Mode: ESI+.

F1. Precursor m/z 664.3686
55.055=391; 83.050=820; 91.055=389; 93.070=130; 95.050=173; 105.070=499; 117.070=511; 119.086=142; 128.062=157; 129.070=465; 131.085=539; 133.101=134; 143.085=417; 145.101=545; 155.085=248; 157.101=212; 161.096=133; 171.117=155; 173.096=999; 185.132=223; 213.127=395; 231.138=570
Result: Ion formula probably C35H54NO11+. Energy setting: 27.5.
Fragment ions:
- 231.138 C15H19O2+
- 213.127 C15H17O+
- 185.132 C14H17+
- 173.096 C12H13O+
- 171.117 C13H15+
- 161.096 C11H13O+
- 157.101 C12H13+
- 155.085 C12H11+
- 145.101 C11H13+
- 143.085 C11H11+
- 133.101 C10H13+
- 131.085 C10H11+
- 129.070 C10H9+
- 128.062 C10H8+•
- 119.086 C9H11+
- 117.070 C9H9+
- 105.070 C8H9+
- 95.050 C6H7O+
- 93.070 C7H9+
- 91.055 C7H7+
- 83.050 C5H7O+
- 55.055 C4H7+

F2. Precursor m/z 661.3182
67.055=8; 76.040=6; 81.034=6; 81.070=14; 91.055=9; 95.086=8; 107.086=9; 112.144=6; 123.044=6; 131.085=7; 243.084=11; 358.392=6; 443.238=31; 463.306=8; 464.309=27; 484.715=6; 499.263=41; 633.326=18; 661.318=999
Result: Mass differences fit CO to 633.326. Low-mass fragments fit 131.085 C10H11+, 123.044 C7H7O2+, 91.055 C7H7+, 81.070 C6H9+, 81.034 C5H5O+. Commonly read as 91.055 (benzyl or tropylium), though other structures fit. Energy setting: 27.5.

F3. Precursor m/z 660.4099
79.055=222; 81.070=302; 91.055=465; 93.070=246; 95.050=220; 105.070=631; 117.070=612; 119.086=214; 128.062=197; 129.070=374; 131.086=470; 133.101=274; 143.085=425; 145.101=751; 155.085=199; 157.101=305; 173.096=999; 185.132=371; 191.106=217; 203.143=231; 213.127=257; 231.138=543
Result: Ion formula probably C37H58NO9+. Energy setting: 27.5.
Fragment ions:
- 231.138 C15H19O2+
- 213.127 C15H17O+
- 203.143 C14H19O+
- 191.106 C12H15O2+
- 185.132 C14H17+
- 173.096 C12H13O+
- 157.101 C12H13+
- 155.085 C12H11+
- 145.101 C11H13+
- 143.085 C11H11+
- 133.101 C10H13+
- 131.086 C10H11+
- 129.070 C10H9+
- 128.062 C10H8+•
- 119.086 C9H11+
- 117.070 C9H9+
- 105.070 C8H9+
- 95.050 C6H7O+
- 93.070 C7H9+
- 91.055 C7H7+
- 81.070 C6H9+
- 79.055 C6H7+

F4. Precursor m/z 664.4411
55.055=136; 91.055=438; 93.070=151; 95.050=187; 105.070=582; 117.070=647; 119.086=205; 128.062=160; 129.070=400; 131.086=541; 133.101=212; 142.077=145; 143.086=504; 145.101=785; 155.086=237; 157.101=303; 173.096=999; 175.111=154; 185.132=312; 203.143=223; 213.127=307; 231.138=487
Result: Ion formula probably C37H62NO9+. Energy setting: 27.5.
Fragment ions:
- 231.138 C15H19O2+
- 213.127 C15H17O+
- 203.143 C14H19O+
- 185.132 C14H17+
- 175.111 C12H15O+
- 173.096 C12H13O+
- 157.101 C12H13+
- 155.086 C12H11+
- 145.101 C11H13+
- 143.086 C11H11+
- 142.077 C11H10+•
- 133.101 C10H13+
- 131.086 C10H11+
- 129.070 C10H9+
- 128.062 C10H8+•
- 119.086 C9H11+
- 117.070 C9H9+
- 105.070 C8H9+
- 95.050 C6H7O+
- 93.070 C7H9+
- 91.055 C7H7+
- 55.055 C4H7+

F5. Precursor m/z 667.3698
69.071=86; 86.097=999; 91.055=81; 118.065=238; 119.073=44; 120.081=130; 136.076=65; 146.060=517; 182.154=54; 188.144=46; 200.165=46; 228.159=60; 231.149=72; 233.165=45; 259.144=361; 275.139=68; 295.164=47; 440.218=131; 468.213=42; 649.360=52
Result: Ion C36H51N4O8+, likely [M+H]+ of C36H50N4O8; structure open. Likely class: Carboxylic acids and derivatives. Energy setting: 27.5.
Fragment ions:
- 649.360 C36H49N4O7+ (H2O lost)
- 468.213 C25H30N3O6+ (C11H21NO2 lost)
- 440.218 C24H30N3O5+
- 275.139 C15H19N2O3+
- 259.144 C15H19N2O2+
- 233.165 C14H21N2O+
- 231.149 C14H19N2O+
- 228.159 C12H22NO3+
- 200.165 C11H22NO2+
- 188.144 C13H18N+
- 182.154 C11H20NO+
- 146.060 C9H8NO+
- 136.076 C8H10NO+
- 120.081 C8H10N+
- 118.065 C8H8N+
- 91.055 C7H7+
- 86.097 C5H12N+
- 69.071 C5H9+

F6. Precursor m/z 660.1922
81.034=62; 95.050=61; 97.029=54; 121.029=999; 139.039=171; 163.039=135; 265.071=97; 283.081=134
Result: Tentative formulas, best first: C31H34NO15+, score 0.86. Assuming C31H34NO15+: assigned ions: 283.081 C13H15O7+, 265.071 C13H13O6+, 163.039 C9H7O3+, 139.039 C7H7O3+, 121.029 C7H5O2+, 97.029 C5H5O2+, 95.050 C6H7O+, 81.034 C5H5O+. Energy setting: 27.5.

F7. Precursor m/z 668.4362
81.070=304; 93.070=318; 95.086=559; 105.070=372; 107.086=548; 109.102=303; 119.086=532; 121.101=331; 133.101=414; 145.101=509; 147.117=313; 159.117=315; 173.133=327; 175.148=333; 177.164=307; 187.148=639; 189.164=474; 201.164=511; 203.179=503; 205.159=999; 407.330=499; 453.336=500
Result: Ion C36H62NO10+, likely [M+NH4]+ of C36H58O10; structure open. Likely class: Prenol lipids. Energy setting: 27.5.
Structure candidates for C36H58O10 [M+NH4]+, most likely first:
- Pedunculoside, CC1CCC2(C(=O)OC3OC(CO)C(O)C(O)C3O)CCC3(C)C(=CCC4C5(C)CCC(O)C(C)(CO)C5CCC43C)C2C1(C)O: 0.12
- CC1(C)CCC2(C(=O)OC3OC(CO)C(O)C(O)C3O)CCC3(C)C(=CCC4C5(C)CC(O)C(O)C(C)(C)C5CCC43C)C2C1O: 0.07
- CC1(C)CCC2(C(=O)O)CCC3(C)C(=CCC4C5(C)CC(O)C(OC6OC(CO)C(O)C(O)C6O)C(C)(CO)C5CCC43C)C2C1: 0.06
- other: 0.75
Fragment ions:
- 205.159 C14H21O+
- 203.179 C15H23+
- 201.164 C15H21+
- 189.164 C14H21+
- 187.148 C14H19+
- 177.164 C13H21+
- 175.148 C13H19+
- 173.133 C13H17+
- 159.117 C12H15+
- 147.117 C11H15+
- 145.101 C11H13+
- 133.101 C10H13+
- 121.101 C9H13+
- 119.086 C9H11+
- 109.102 C8H13+
- 107.086 C8H11+
- 105.070 C8H9+
- 95.086 C7H11+
- 93.070 C7H9+
- 81.070 C6H9+

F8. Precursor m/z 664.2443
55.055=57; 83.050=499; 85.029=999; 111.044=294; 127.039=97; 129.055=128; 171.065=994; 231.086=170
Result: Ion formula probably C28H42NO17+. Energy setting: 27.5.
Fragment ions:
- 231.086 C10H15O6+
- 171.065 C8H11O4+
- 129.055 C6H9O3+
- 127.039 C6H7O3+
- 111.044 C6H7O2+
- 85.029 C4H5O2+
- 83.050 C5H7O+
- 55.055 C4H7+

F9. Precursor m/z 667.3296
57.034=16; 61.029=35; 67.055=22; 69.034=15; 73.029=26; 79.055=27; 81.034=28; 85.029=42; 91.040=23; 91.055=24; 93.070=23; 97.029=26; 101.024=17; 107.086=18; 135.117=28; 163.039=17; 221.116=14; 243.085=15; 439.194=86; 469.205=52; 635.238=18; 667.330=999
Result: Ion C32H52NaO13+, likely [M+Na]+ of C32H52O13; structure open. Energy setting: 27.5.
Fragment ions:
- 667.330 C32H52NaO13+ (precursor)
- 469.205 C21H34NaO10+ (C11H18O3 lost)
- 439.194 C20H32NaO9+
- 243.085 C9H16NaO6+
- 221.116 C11H18NaO3+
- 163.039 C9H7O3+
- 135.117 C10H15+
- 107.086 C8H11+
- 101.024 C4H5O3+
- 97.029 C5H5O2+
- 93.070 C7H9+
- 91.055 C7H7+
- 91.040 C3H7O3+
- 85.029 C4H5O2+
- 81.034 C5H5O+
- 79.055 C6H7+
- 73.029 C3H5O2+
- 69.034 C4H5O+
- 67.055 C5H7+
- 61.029 C2H5O2+
- 57.034 C3H5O+

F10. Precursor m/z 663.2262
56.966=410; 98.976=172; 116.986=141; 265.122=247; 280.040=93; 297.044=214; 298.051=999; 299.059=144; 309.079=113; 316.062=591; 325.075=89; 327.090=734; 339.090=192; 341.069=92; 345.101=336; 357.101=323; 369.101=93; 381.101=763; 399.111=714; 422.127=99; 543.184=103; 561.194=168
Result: Ion formula probably C30H40NaO15+. Energy setting: 27.5.
Fragment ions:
- 561.194 C26H34NaO12+ (C4H6O3 lost)
- 543.184 C26H32NaO11+ (C4H8O4 lost)
- 399.111 C12H24NaO13+
- 381.101 C12H22NaO12+
- 369.101 C11H22NaO12+
- 357.101 C10H22NaO12+
- 341.069 C9H18NaO12+
- 339.090 C10H20NaO11+
- 327.090 C9H20NaO11+
- 325.075 C9H18NaO11+
- 309.079 C9H18NaO10+
- 299.059 C7H16NaO11+
- 297.044 C7H14NaO11+
- 265.122 C18H17O2+

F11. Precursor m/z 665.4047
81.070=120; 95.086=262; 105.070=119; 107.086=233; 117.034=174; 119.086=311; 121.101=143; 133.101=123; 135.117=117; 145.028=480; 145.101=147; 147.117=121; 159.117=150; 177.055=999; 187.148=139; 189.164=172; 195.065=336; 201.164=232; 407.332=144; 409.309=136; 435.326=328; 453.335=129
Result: Ion C40H57O8+, likely [M+H]+ of C40H56O8; structure open. Likely class: Prenol lipids. Energy setting: 27.5.
Structure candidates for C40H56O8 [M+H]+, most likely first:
- 3-O-trans-Feruloyleuscaphic acid, COc1cc(C=CC(=O)OC2C(O)CC3(C)C(CCC4(C)C3CC=C3C5C(C(=O)O)(CCC(C)C5(C)O)CCC34C)C2(C)C)ccc1O: 0.14
- COc1cc(C=CC(=O)OCC2(C)C(O)C(O)CC3(C)C2CCC2(C)C3CC=C3C4CC(C)(C)CCC4(C(=O)O)CCC32C)ccc1O (in silico): 0.03
- other: 0.83
Fragment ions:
- 435.326 C30H43O2+
- 407.332 C29H43O+
- 201.164 C15H21+
- 195.065 C10H11O4+
- 189.164 C14H21+
- 187.148 C14H19+
- 177.055 C10H9O3+
- 159.117 C12H15+
- 147.117 C11H15+
- 145.101 C11H13+
- 145.028 C9H5O2+
- 135.117 C10H15+
- 133.101 C10H13+
- 121.101 C9H13+
- 119.086 C9H11+
- 117.034 C8H5O+
- 107.086 C8H11+
- 105.070 C8H9+
- 95.086 C7H11+
- 81.070 C6H9+

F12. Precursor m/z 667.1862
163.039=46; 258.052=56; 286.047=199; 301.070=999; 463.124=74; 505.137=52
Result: Ion C30H35O17+, likely [M]+ of C30H35O17; structure open. Likely class: Flavonoids. Energy setting: 27.5.
Fragment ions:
- 463.124 C22H23O11+
- 301.070 C16H13O6+
- 286.047 C15H10O6+•
- 163.039 C9H7O3+

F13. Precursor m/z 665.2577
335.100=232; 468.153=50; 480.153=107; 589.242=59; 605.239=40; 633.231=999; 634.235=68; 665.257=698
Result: Tentatively Ep-PxB-6, C=CC1=C(C)C(=Cc2[nH]c(C3c4[nH]c(Cc5[nH]c(C=O)c(C)c5CCO)c(C)c4C(=O)C3C(=O)OC)c(CCC(=O)O)c2C)NC1=O (C35H38N4O8, [M+Na]+). Likely class: Tetrapyrroles and derivatives. Energy setting: 27.5.
Structure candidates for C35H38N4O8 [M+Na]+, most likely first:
- Ep-PxB-6, C=CC1=C(C)C(=Cc2[nH]c(C3c4[nH]c(Cc5[nH]c(C=O)c(C)c5CCO)c(C)c4C(=O)C3C(=O)OC)c(CCC(=O)O)c2C)NC1=O: 0.60
- other: 0.40
Fragment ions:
- 665.257 C35H38N4NaO8+ (precursor)
- 633.231 C34H34N4NaO7+ (CH4O lost)
- 589.242 C33H34N4NaO5+ (C2H4O3 lost)
- 480.153 C26H23N3NaO5+ (C9H15NO3 lost)
- 468.153 C25H23N3NaO5+ (C10H15NO3 lost)

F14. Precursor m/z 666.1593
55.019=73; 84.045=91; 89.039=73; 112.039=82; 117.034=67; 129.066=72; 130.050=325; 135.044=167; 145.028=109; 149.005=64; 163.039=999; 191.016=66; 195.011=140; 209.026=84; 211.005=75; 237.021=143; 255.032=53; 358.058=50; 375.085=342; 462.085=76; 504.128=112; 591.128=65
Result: Low-mass fragments fit 130.050 C5H8NO3+, 129.066 C5H9N2O2+, 112.039 C5H6NO2+, 89.039 C7H5+, 84.045 C4H6NO+. Energy setting: 27.5.

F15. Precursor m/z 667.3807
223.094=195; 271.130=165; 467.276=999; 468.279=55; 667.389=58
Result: Not annotated. Energy setting: 27.5.

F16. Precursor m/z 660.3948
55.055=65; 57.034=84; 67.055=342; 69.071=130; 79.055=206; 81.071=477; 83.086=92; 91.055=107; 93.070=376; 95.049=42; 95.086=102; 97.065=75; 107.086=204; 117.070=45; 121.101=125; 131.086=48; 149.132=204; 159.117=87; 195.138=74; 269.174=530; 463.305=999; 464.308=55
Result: Ion C33H58NO12+, likely [M+NH4]+ of C33H54O12; structure open. Energy setting: 27.5.
Fragment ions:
- 463.305 C27H43O6+ (C6H15NO6 lost)
- 269.174 C15H25O4+
- 195.138 C12H19O2+
- 159.117 C12H15+
- 149.132 C11H17+
- 131.086 C10H11+
- 121.101 C9H13+
- 117.070 C9H9+
- 107.086 C8H11+
- 97.065 C6H9O+
- 95.086 C7H11+
- 95.049 C6H7O+
- 93.070 C7H9+
- 91.055 C7H7+
- 83.086 C6H11+
- 81.071 C6H9+
- 79.055 C6H7+
- 69.071 C5H9+
- 67.055 C5H7+
- 57.034 C3H5O+
- 55.055 C4H7+

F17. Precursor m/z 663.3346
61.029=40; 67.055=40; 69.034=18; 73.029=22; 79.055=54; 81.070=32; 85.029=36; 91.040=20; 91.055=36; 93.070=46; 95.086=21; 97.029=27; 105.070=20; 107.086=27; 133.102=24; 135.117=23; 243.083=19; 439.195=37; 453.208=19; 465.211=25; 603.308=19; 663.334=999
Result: Ion C33H52NaO12+, likely [M+Na]+ of C33H52O12; structure open. Energy setting: 27.5.
Fragment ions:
- 663.334 C33H52NaO12+ (precursor)
- 439.195 C20H32NaO9+
- 135.117 C10H15+
- 133.102 C10H13+
- 107.086 C8H11+
- 105.070 C8H9+
- 97.029 C5H5O2+
- 95.086 C7H11+
- 93.070 C7H9+
- 91.055 C7H7+
- 91.040 C3H7O3+
- 85.029 C4H5O2+
- 81.070 C6H9+
- 79.055 C6H7+
- 73.029 C3H5O2+
- 69.034 C4H5O+
- 67.055 C5H7+
- 61.029 C2H5O2+

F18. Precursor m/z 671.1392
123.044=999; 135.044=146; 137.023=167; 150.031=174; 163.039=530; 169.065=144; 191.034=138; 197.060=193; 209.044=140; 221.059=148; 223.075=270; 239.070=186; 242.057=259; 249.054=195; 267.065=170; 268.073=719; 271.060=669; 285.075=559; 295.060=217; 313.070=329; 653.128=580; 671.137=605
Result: Ion formula probably C35H27O14+. Energy setting: 27.5.
Fragment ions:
- 671.137 C35H27O14+ (precursor)
- 653.128 C35H25O13+ (H2O lost)
- 313.070 C17H13O6+
- 295.060 C17H11O5+
- 285.075 C16H13O5+
- 271.060 C15H11O5+
- 268.073 C16H12O4+•
- 267.065 C16H11O4+
- 249.054 C16H9O3+
- 242.057 C14H10O4+•
- 239.070 C15H11O3+
- 223.075 C15H11O2+
- 221.059 C15H9O2+
- 209.044 C10H9O5+
- 197.060 C13H9O2+
- 191.034 C10H7O4+
- 169.065 C12H9O+
- 163.039 C9H7O3+
- 150.031 C8H6O3+•
- 137.023 C7H5O3+
- 135.044 C8H7O2+
- 123.044 C7H7O2+

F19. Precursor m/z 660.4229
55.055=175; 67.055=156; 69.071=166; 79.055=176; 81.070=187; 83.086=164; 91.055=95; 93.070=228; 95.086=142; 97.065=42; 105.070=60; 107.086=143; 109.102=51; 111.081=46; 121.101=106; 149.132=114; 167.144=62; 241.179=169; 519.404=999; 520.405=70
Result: Ion formula probably C34H63NO9P+. Energy setting: 27.5.
Fragment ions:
- 519.404 C32H55O5+ (C2H8NO4P lost)
- 241.179 C14H25O3+
- 167.144 C11H19O+
- 149.132 C11H17+
- 121.101 C9H13+
- 111.081 C7H11O+
- 109.102 C8H13+
- 107.086 C8H11+
- 105.070 C8H9+
- 97.065 C6H9O+
- 95.086 C7H11+
- 93.070 C7H9+
- 91.055 C7H7+
- 83.086 C6H11+
- 81.070 C6H9+
- 79.055 C6H7+
- 69.071 C5H9+
- 67.055 C5H7+
- 55.055 C4H7+

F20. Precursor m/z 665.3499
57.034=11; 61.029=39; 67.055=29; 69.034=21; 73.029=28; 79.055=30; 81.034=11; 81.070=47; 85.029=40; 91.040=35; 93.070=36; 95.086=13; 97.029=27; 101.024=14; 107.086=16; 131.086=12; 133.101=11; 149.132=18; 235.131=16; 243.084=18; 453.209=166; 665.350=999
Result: Ion C33H54NaO12+, likely [M+Na]+ of C33H54O12; structure open. Energy setting: 27.5.
Fragment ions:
- 665.350 C33H54NaO12+ (precursor)
- 453.209 C21H34NaO9+
- 243.084 C9H16NaO6+
- 235.131 C12H20NaO3+
- 149.132 C11H17+
- 133.101 C10H13+
- 131.086 C10H11+
- 107.086 C8H11+
- 101.024 C4H5O3+
- 97.029 C5H5O2+
- 95.086 C7H11+
- 93.070 C7H9+
- 91.040 C3H7O3+
- 85.029 C4H5O2+
- 81.070 C6H9+
- 81.034 C5H5O+
- 79.055 C6H7+
- 73.029 C3H5O2+
- 69.034 C4H5O+
- 67.055 C5H7+
- 61.029 C2H5O2+
- 57.034 C3H5O+

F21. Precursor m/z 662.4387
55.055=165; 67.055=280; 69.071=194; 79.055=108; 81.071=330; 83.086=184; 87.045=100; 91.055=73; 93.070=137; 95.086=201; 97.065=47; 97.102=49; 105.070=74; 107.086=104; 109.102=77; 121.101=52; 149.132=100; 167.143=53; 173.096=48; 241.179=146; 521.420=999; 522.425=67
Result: Ion formula probably C34H65NO9P+. Energy setting: 27.5.
Fragment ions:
- 521.420 C32H57O5+ (C2H8NO4P lost)
- 241.179 C14H25O3+
- 173.096 C12H13O+
- 167.143 C11H19O+
- 149.132 C11H17+
- 121.101 C9H13+
- 109.102 C8H13+
- 107.086 C8H11+
- 105.070 C8H9+
- 97.102 C7H13+
- 97.065 C6H9O+
- 95.086 C7H11+
- 93.070 C7H9+
- 91.055 C7H7+
- 87.045 C4H7O2+
- 83.086 C6H11+
- 81.071 C6H9+
- 79.055 C6H7+
- 69.071 C5H9+
- 67.055 C5H7+
- 55.055 C4H7+

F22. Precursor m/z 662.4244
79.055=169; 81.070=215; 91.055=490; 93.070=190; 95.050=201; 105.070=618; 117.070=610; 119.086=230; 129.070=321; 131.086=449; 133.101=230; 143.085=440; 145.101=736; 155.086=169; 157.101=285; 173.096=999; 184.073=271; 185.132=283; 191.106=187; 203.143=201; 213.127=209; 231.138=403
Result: Low-mass fragments fit 157.101 C12H13+, 155.086 C12H11+, 145.101 C11H13+, 143.085 C11H11+, 133.101 C10H13+, 131.086 C10H11+, 129.070 C10H9+, 119.086 C9H11+, 117.070 C9H9+, 105.070 C8H9+, 95.050 C6H7O+, 93.070 C7H9+, 91.055 C7H7+, 81.070 C6H9+, 79.055 C6H7+. Commonly read as 91.055 (benzyl or tropylium), though other structures fit. Tentative formulas, best first: C37H60NO9+, score 0.17. Energy setting: 27.5.
